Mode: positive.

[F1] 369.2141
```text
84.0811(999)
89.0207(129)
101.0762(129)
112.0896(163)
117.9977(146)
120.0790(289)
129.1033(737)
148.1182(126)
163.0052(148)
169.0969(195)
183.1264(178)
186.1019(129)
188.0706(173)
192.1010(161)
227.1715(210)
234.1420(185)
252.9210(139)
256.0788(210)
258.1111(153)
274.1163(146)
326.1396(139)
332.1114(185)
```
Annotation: Fragments with one fitting formula: 129.1033 C6H13N2O+, 84.0811 C5H10N+. Possible markers: 84.0811 (lysine or pipecolate immonium). No formula scored well. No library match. Retention time: 2.2 min.

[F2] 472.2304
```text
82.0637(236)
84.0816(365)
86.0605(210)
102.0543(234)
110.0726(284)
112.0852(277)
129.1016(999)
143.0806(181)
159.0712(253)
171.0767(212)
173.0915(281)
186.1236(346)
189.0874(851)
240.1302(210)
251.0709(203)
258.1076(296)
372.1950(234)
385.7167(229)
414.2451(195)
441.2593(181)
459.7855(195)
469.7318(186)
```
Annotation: Fragments with one fitting formula: 102.0543 C4H8NO2+, 86.0605 C4H8NO+, 84.0816 C5H10N+. Possible markers: 84.0816 (lysine or pipecolate immonium). No formula scored well. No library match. Retention time: 2.2 min.

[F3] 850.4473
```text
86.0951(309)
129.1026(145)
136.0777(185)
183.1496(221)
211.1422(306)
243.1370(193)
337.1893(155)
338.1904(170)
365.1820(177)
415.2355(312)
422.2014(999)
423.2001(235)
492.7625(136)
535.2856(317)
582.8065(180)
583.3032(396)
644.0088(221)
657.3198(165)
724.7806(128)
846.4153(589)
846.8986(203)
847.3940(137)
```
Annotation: Fragments with one fitting formula: 129.1026 C6H13N2O+. No formula scored well. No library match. Retention time: 2.8 min.

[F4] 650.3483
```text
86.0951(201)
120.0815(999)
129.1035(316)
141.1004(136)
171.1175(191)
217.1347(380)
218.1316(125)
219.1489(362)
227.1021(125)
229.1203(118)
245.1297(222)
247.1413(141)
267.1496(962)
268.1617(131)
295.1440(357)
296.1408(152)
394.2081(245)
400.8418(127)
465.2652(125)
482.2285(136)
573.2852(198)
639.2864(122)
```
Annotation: Fragments with one fitting formula: 171.1175 C13H15+, 120.0815 C8H10N+. Possible markers: 120.0815 (phenylalanine immonium). No formula scored well. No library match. Retention time: 2.9 min.

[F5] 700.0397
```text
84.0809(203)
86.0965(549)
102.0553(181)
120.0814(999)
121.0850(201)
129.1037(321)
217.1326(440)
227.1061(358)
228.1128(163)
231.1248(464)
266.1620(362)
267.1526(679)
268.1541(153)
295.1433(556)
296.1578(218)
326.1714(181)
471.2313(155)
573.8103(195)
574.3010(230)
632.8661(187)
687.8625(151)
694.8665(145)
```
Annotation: Fragments with one fitting formula: 120.0814 C8H10N+, 102.0553 C4H8NO2+, 86.0965 C5H12N+, 84.0809 C5H10N+. Possible markers: 120.0814 (phenylalanine immonium), 86.0965 (leucine or isoleucine immonium), 84.0809 (lysine or pipecolate immonium). No formula scored well. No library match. Retention time: 3.1 min.

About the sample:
Source given for the study: multiple bacteria species
Mass spectrometer: maXis
Study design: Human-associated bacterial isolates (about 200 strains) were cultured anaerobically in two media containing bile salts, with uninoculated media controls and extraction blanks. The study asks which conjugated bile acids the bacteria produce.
Run details: strain: Peptostreptococcaceae sp. AS15; time: 72 h anaerobic incubation; extract: methanol; material: bacterial culture; method: polar C18 reverse phase, positive ESI, maXis Q-ToF; medium: fecal culture medium with bile salts
Title: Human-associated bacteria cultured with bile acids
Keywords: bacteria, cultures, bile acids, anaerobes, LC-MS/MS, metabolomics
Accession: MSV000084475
